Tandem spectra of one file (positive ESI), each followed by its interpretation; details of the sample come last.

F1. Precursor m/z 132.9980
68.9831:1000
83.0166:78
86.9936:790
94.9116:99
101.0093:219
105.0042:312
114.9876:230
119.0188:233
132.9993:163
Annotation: Probably not a sample metabolite as such: magnesium adduct ion, MgC2H5O5+. (p = 0.84). Retention time: 63 s. CE 30.

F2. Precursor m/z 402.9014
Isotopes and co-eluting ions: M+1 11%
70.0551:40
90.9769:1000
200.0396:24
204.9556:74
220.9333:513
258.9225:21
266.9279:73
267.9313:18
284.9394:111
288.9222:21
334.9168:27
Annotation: Reads as inorganic or metal-containing ion. (p = 0.80). Retention time: 64 s. CE 30.

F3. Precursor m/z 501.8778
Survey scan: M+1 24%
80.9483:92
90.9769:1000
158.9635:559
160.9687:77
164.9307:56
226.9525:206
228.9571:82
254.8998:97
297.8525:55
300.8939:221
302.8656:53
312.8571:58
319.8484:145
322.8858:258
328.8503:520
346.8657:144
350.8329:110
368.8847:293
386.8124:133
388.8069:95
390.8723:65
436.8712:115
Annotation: Reads as inorganic or metal-containing ion. (p = 0.80). Retention time: 66 s. CE 30.

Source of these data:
Organism or sample type: Homo sapiens
MS platform: Agilent 6545 QTOF
Run details: extract: 80% methanol; genotype: KDM2B knockdown (shKDM2B); material: breast cancer cells; strain: MDA-MB-231; chromatography: Reversed phase; Agilent InfityLab Poroshell 120 SB-C18 (100 x 2.1mm, 2.7um)
Title: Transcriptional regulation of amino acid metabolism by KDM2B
